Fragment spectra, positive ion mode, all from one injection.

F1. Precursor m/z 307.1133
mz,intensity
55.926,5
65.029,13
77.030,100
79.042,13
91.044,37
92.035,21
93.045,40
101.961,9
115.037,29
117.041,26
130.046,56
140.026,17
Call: Formula candidates: C12H23N2O3S2+ (score 0.18, explains 86%). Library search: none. Elutes at 1.1 min.

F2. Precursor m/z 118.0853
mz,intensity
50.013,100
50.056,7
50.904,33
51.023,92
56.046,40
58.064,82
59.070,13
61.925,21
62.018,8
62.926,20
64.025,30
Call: The ion is C5H12NO2+. A better scan would help confirm this. Much of the strong signal is not assigned to this ion. Elutes at 1.2 min.

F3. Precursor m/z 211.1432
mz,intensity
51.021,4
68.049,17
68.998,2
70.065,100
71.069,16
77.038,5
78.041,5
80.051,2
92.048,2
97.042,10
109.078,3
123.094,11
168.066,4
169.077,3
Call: Tentatively Cyclo(proline-leucine), CC(C)CC1NC(=O)C2CCCN2C1=O or a related isomer (C11H18N2O2, [M+H]+). Likely class: Carboxylic acids and derivatives. Confidence 0.50. Elutes at 1.2 min.
Peaks: 77.038 = C6H5+ (loss of C5H14N2O2); 70.065 = C4H8N+ (loss of C7H11NO2); 68.049 = C4H6N+ (loss of C7H13NO2)
Ranked candidates for C11H18N2O2 [M+H]+: Cyclo(proline-leucine), CC(C)CC1NC(=O)C2CCCN2C1=O, p=0.50; none of these, p=0.50

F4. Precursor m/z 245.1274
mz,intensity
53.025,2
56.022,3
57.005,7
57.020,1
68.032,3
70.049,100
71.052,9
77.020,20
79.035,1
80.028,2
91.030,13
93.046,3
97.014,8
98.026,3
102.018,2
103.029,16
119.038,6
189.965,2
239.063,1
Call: Tentative composition C14H17N2O2+. A better scan would help confirm this. Much of the strong signal is not assigned to this ion. Elutes at 1.2 min.

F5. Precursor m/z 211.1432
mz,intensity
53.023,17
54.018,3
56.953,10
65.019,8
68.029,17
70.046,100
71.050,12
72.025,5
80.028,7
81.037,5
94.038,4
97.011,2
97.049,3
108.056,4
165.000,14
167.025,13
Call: Tentative composition C11H19N2O2+. Much of the strong signal is not assigned to this ion. Elutes at 1.2 min.

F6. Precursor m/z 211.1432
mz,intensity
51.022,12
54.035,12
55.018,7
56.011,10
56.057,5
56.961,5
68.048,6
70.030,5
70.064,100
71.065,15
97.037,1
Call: Tentatively Cyclo(proline-leucine), CC(C)CC1NC(=O)C2CCCN2C1=O or a related isomer (C11H18N2O2, [M+H]+). Likely class: Carboxylic acids and derivatives. Confidence 0.50. Elutes at 1.2 min.
Peaks: 70.064 = C4H8N+ (loss of C7H11NO2); 70.030 = C3H4NO+ (loss of C8H15NO); 55.018 = C3H3O+ (loss of C8H16N2O); 54.035 = C3H4N+ (loss of C8H15NO2); 51.022 = C4H3+ (loss of C7H16N2O2)
Ranked candidates for C11H18N2O2 [M+H]+: Cyclo(proline-leucine), CC(C)CC1NC(=O)C2CCCN2C1=O, p=0.50; none of these, p=0.50

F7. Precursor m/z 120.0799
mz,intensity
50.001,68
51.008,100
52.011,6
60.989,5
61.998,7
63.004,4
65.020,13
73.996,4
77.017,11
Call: The ion is C8H10N+. A better scan would help confirm this. Much of the strong signal is not assigned to this ion. Elutes at 1.3 min.

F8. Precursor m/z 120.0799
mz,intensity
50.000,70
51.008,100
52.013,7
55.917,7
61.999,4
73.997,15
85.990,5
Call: The ion is C8H10N+. A better scan would help confirm this. Much of the strong signal is not assigned to this ion. Elutes at 1.3 min.

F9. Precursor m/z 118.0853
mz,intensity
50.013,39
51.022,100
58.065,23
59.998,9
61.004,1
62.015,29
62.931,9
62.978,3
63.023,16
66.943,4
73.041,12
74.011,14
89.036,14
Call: Tentative composition C5H12NO2+. Likely class: Carboxylic acids and derivatives. Confidence 0.67. Elutes at 1.3 min.
Peaks: 58.065 = C3H8N+ (loss of C2H4O2); 51.022 = C4H3+ (loss of CH9NO2)

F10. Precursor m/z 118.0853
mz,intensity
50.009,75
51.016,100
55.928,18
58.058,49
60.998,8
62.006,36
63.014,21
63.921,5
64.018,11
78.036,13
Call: The ion is C5H12NO2+. A better scan would help confirm this. Much of the strong signal is not assigned to this ion. Elutes at 1.3 min.

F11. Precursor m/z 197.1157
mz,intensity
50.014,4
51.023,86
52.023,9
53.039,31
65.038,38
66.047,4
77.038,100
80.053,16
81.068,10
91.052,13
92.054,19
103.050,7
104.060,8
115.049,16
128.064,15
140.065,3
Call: Likely formula C11H16O3 ([M+H]+, ion C11H17O3+). Confidence 0.82. Elutes at 1.4 min.
Peaks: 77.038 = C6H5+ (loss of C5H12O3); 65.038 = C5H5+ (loss of C6H12O3); 53.039 = C4H5+ (loss of C7H12O3); 51.023 = C4H3+ (loss of C7H14O3)

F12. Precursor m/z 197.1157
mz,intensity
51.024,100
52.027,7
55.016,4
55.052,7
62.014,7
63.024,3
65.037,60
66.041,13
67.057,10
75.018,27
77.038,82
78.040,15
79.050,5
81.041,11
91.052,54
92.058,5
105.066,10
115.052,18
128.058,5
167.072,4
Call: Tentative composition C11H17O3+. This ion alone may not settle the call. Confidence 0.90. Elutes at 1.4 min.
Peaks: 115.052 = C9H7+ (loss of C2H10O3); 77.038 = C6H5+ (loss of C5H12O3); 65.037 = C5H5+ (loss of C6H12O3); 51.024 = C4H3+ (loss of C7H14O3)

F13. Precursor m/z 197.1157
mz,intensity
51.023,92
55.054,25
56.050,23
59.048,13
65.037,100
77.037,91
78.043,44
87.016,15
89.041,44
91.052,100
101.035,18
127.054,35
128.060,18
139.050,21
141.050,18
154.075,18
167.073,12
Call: Likely formula C11H16O3 ([M+H]+, ion C11H17O3+). A better scan would help confirm this. Confidence 0.74. Elutes at 1.4 min.
Peaks: 127.054 = C10H7+ (loss of CH10O3); 77.037 = C6H5+ (loss of C5H12O3); 65.037 = C5H5+ (loss of C6H12O3); 59.048 = C3H7O+ (loss of C8H10O2); 55.054 = C4H7+ (loss of C7H10O3); 51.023 = C4H3+ (loss of C7H14O3)

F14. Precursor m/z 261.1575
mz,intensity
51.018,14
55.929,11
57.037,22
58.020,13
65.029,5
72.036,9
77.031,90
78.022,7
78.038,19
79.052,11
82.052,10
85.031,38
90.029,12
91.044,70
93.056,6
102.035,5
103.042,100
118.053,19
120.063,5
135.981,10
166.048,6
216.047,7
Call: Tentative composition C15H21N2O2+. A better scan would help confirm this. Much of the strong signal is not assigned to this ion. Elutes at 1.5 min.

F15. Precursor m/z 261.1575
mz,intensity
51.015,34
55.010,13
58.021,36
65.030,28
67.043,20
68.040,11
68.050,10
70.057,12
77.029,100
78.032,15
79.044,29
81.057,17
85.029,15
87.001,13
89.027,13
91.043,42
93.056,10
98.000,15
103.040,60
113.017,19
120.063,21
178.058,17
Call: Tentative composition C15H21N2O2+. A better scan would help confirm this. Much of the strong signal is not assigned to this ion. Elutes at 1.5 min.

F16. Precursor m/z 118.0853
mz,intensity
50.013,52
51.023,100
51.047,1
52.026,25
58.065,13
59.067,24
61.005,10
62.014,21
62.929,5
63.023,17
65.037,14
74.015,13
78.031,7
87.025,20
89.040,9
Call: Tentative composition C5H12NO2+. Confidence 0.67. Elutes at 1.5 min.
Peaks: 65.037 = C5H5+ (loss of 2 H2O + NH3); 58.065 = C3H8N+ (loss of C2H4O2); 51.023 = C4H3+ (loss of CH9NO2)

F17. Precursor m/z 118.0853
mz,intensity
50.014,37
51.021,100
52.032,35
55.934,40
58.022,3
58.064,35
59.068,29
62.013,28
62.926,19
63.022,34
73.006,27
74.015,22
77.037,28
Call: The ion is C5H12NO2+. A better scan would help confirm this. Elutes at 1.5 min.

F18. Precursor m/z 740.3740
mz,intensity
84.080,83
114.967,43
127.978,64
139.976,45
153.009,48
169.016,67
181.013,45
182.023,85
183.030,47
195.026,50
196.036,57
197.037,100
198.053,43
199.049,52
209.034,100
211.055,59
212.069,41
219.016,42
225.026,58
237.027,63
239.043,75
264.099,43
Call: Low-mass fragments fit 84.080 C5H10N+. No formula scored well. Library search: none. Elutes at 1.6 min.

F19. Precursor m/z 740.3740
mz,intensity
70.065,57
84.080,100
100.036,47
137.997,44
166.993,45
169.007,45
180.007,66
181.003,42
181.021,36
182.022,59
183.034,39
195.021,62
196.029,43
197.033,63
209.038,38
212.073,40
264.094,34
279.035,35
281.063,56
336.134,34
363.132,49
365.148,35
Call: Low-mass fragments fit 84.080 C5H10N+, 70.065 C4H8N+. No formula scored well. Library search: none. Elutes at 1.6 min.

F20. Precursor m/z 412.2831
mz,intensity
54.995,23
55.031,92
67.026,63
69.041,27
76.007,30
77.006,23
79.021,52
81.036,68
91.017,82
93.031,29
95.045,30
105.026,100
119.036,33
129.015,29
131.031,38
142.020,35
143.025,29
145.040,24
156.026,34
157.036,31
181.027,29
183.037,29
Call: Tentative composition C26H38NO3+. This ion alone may not settle the call. Much of the strong signal is not assigned to this ion. Elutes at 1.6 min.

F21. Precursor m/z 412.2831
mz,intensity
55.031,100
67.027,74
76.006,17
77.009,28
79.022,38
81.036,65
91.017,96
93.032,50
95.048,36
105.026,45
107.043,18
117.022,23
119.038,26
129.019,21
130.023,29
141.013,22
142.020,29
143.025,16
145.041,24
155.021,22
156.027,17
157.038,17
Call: Tentative composition C26H38NO3+. This ion alone may not settle the call. Much of the strong signal is not assigned to this ion. Elutes at 1.7 min.

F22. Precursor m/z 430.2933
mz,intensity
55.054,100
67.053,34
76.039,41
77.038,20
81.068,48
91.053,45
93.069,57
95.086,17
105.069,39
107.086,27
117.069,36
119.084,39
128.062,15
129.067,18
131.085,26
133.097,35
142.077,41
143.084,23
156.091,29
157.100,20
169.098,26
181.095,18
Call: Tentative composition C26H40NO4+. Confidence 0.79. Elutes at 1.7 min.
Peaks: 157.100 = C12H13+; 143.084 = C11H11+; 131.085 = C10H11+; 119.084 = C9H11+; 117.069 = C9H9+; 107.086 = C8H11+; 105.069 = C8H9+; 95.086 = C7H11+; 93.069 = C7H9+; 91.053 = C7H7+; 77.038 = C6H5+; 76.039 = C2H6NO2+; 67.053 = C5H7+; 55.054 = C4H7+

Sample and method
Organism or sample type: Antarctic bacteria
Instrument: Agilent QTOF
Study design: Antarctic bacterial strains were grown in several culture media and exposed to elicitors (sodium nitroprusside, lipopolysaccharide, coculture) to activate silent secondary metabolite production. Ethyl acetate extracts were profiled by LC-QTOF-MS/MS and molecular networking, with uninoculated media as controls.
Sample: medium: CGA
Data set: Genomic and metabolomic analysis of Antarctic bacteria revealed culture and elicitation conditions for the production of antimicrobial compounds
